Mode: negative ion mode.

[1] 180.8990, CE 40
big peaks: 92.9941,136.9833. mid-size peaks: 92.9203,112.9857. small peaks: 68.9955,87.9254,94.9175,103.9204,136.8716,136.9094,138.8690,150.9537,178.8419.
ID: Likely inorganic or metal-containing ion. The spectrum may be mixed. It comes off at 3.6 min.

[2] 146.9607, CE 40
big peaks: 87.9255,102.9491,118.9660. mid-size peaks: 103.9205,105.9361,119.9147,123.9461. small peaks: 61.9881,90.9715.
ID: Likely inorganic or metal-containing ion. The spectrum may be mixed. It comes off at 3.6 min.

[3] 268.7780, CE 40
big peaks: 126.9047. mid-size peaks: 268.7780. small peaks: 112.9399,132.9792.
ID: Likely inorganic or metal-containing ion. A better scan would help confirm this. It comes off at 3.5 min.

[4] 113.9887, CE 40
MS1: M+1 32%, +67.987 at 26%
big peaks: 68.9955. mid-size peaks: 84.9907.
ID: Likely Trifluoroacetic acid, O=C(O)C(F)(F)F (C2HF3O2, [M-H]-). Class: Carboxylic acids and derivatives. What was isolated is the M+1 isotope of that ion. It comes off at 3.5 min.

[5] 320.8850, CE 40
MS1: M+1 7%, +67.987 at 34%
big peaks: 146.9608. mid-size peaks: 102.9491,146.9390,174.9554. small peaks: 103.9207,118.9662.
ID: Likely inorganic or metal-containing ion. It comes off at 3.5 min.

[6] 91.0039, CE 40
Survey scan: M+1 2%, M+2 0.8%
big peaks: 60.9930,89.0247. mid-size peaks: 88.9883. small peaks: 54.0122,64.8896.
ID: Precursor loses CH2O to 60.9930. No formula scored well. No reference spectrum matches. It comes off at 3.6 min.

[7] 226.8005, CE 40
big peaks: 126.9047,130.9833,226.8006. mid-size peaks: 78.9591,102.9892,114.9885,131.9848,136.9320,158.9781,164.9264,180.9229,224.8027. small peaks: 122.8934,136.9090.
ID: Likely inorganic or metal-containing ion. The spectrum may be mixed. It comes off at 3.6 min.

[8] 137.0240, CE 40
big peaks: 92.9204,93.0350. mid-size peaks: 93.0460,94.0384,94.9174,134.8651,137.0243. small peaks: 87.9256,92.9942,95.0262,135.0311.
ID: Likely formula C7H6O3 ([M-H]-, ion C7H5O3-). The spectrum may be mixed. It comes off at 3.6 min.

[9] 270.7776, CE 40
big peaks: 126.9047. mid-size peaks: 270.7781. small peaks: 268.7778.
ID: Likely inorganic or metal-containing ion. A better scan would help confirm this. It comes off at 3.6 min.

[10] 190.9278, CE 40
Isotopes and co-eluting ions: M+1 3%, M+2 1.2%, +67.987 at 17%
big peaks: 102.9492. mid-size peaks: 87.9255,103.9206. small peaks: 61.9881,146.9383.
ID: Likely inorganic or metal-containing ion. It comes off at 3.5 min.

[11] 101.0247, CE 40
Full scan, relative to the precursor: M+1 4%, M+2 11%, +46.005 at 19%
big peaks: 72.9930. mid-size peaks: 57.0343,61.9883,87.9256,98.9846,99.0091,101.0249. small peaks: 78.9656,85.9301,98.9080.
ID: Precursor loses C2H4 to 72.9930, CO2 to 57.0343. No formula scored well. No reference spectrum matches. It comes off at 3.5 min.

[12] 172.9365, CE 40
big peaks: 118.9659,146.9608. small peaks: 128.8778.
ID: Likely inorganic or metal-containing ion. The spectrum may be mixed. It comes off at 3.5 min.

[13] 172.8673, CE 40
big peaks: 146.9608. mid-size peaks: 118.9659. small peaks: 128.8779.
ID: Likely inorganic or metal-containing ion. The spectrum may be mixed. It comes off at 3.5 min.

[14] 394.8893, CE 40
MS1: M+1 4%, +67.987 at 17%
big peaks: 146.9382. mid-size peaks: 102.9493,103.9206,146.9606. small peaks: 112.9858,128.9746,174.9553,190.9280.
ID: Likely inorganic or metal-containing ion. It comes off at 3.5 min.

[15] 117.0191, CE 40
big peaks: 59.0134 [C2H3O2- loss of C2H2O2],73.0294 [C3H5O2- loss of CO2],99.9264. mid-size peaks: 71.0503,72.0452,98.0253,117.0192 [C4H5O4- precursor]. small peaks: 57.0734,61.9900,85.0213,99.0093 [C4H3O3- loss of H2O],100.9260,115.0399.
ID: The ion is C4H5O4-. A better scan would help confirm this. The spectrum may be mixed. It comes off at 3.6 min.

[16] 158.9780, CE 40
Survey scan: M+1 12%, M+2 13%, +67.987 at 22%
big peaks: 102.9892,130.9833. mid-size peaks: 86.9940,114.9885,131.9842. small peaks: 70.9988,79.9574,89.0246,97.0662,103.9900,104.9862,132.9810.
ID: Precursor loses CO to 130.9833, CO2 to 114.9885. No formula scored well. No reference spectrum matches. It comes off at 3.6 min.

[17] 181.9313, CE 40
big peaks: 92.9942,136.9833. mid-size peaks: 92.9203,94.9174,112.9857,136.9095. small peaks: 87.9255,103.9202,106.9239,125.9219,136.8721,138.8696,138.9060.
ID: Likely inorganic or metal-containing ion. It comes off at 3.6 min.

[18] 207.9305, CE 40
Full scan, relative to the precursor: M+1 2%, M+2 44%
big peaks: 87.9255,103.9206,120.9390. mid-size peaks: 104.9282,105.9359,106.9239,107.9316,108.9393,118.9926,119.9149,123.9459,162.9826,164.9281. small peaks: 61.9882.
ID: Likely inorganic or metal-containing ion. It comes off at 3.5 min.

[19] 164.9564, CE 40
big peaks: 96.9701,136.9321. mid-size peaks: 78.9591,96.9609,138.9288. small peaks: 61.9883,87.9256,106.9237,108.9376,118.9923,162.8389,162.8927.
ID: Likely inorganic or metal-containing ion. The spectrum may be mixed. It comes off at 3.5 min.

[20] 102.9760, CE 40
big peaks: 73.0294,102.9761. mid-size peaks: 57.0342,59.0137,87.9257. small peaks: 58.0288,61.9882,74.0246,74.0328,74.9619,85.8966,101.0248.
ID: No formula scored well. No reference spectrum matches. The spectrum may be mixed. It comes off at 3.6 min.

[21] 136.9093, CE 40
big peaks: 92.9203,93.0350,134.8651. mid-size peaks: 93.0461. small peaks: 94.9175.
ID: Likely inorganic or metal-containing ion. The spectrum may be mixed. It comes off at 3.5 min.

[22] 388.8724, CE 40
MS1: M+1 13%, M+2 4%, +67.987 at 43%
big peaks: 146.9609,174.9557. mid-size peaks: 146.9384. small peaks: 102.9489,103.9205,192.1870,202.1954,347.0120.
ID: Likely inorganic or metal-containing ion. It comes off at 3.6 min.

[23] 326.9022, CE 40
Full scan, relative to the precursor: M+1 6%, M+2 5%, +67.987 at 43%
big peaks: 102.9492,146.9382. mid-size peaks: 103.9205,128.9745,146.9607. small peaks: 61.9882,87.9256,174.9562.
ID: Likely inorganic or metal-containing ion. It comes off at 3.5 min.

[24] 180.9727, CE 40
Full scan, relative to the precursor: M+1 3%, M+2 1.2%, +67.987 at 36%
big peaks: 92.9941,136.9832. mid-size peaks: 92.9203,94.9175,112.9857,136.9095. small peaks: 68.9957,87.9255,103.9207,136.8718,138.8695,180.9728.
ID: Likely inorganic or metal-containing ion. It comes off at 3.5 min.

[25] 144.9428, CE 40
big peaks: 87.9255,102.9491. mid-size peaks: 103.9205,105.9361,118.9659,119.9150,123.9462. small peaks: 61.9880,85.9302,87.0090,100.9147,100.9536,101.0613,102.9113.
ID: Likely inorganic or metal-containing ion. The spectrum may be mixed. It comes off at 3.5 min.

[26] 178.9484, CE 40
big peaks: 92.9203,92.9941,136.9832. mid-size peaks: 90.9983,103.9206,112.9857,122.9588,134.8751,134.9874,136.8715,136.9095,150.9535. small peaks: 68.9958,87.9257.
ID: Likely inorganic or metal-containing ion. The spectrum may be mixed. It comes off at 3.5 min.

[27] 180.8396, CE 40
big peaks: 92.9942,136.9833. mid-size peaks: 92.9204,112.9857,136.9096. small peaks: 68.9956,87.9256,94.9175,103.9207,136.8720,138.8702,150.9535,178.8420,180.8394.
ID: Likely inorganic or metal-containing ion. The spectrum may be mixed. It comes off at 3.5 min.

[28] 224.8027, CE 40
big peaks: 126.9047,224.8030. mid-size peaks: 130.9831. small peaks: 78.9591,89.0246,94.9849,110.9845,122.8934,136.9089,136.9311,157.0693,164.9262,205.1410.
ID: Likely inorganic or metal-containing ion. It comes off at 3.6 min.

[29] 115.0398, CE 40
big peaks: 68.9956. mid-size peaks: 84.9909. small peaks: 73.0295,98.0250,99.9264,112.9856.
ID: Likely formula C5H8O3 ([M-H]-, ion C5H7O3-). Much of the strong signal is not assigned to this ion. The spectrum may be mixed. It comes off at 3.6 min.

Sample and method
Sample origin: Caenorhabditis elegans
Treatment: heat shock
Fraction: 4.5-5 min
Method: negative mode
Run details: fractionation: fraction 4.5-5 min
Data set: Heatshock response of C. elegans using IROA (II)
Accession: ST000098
